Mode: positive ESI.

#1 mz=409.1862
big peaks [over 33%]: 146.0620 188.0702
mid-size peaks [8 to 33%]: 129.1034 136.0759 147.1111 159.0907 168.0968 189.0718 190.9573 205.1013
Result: C22H25N4O4+; most likely C22H24N4O4 as [M+H]+. No structure assigned. Confidence 0.78. Eluted at 2.4 min.

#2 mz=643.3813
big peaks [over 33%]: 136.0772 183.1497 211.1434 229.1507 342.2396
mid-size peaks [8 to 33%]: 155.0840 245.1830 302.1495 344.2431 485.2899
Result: C33H51N6O7+; most likely C33H50N6O7 as [M+H]+. No structure assigned. Likely class: Polypeptides. A better scan would help confirm this. Confidence 0.78. Eluted at 4.4 min.

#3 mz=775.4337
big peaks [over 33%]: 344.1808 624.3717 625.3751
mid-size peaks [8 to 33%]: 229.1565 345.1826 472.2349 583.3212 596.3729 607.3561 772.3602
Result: Best ion formula, uncertain: C40H60N6NaO8+. This ion alone may not settle the call. Confidence 0.63. Eluted at 4.5 min.

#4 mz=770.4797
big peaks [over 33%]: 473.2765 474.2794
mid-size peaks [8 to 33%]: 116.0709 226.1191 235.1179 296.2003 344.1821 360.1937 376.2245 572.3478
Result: C40H64N7O8+; most likely C40H63N7O8 as [M+H]+. No structure assigned. Likely class: Polypeptides. A better scan would help confirm this. Confidence 0.84. Eluted at 4.5 min.
Candidates for C40H63N7O8 [M+H]+, with the chance of each: CC(C)CC(NC(=O)C(Cc1ccccc1)NC(=O)C1CCCN1C(=O)C1CCCN1C(=O)C(NC(=O)C(NC(=O)C(N)C(C)C)C(C)C)C(C)C)C(=O)O (in silico) (13%) | other (87%)

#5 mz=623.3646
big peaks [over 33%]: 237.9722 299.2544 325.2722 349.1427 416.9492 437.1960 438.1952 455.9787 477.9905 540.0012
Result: Neutral losses: C12H20O10 to 299.2544. No formula scored well. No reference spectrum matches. Eluted at 6.2 min.

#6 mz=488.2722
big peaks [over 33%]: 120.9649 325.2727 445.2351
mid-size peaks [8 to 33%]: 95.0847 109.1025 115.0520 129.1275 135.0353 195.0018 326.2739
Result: Likely the lipid LPE 17:1 (C22H44NO7P, [M+Na]+). Confidence 0.74. Eluted at 6.5 min.

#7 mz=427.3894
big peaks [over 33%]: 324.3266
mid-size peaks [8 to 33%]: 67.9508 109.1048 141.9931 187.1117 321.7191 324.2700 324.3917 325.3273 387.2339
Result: Best ion formula, uncertain: C25H51N2O3+. Confidence 0.54. Eluted at 7.4 min.
Candidates for C25H50N2O3 [M+H]+, with the chance of each: carboxymethyl-dimethyl-[3-(octadecanoylamino)propyl]azanium, CCCCCCCCCCCCCCCCCC(=O)NCCC[N+](C)(C)CC(=O)[O-] (29%) | other (71%)

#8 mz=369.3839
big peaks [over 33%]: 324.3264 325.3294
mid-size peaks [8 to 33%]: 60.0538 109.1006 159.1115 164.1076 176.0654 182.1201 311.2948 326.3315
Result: Neutral losses: C2H7N to 324.3264. C23H49N2O+; most likely C23H48N2O as [M+H]+. No structure assigned. Eluted at 7.9 min.

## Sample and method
Source: Enterobacter aerogenes
Instrument: maXis
Preparation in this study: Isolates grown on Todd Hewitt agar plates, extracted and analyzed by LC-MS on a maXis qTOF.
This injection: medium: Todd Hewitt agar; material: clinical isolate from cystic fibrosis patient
Title: CF Strains Todd Hewitt Agar
Tags: Cystic fibrosis, bacterial isolates
Repository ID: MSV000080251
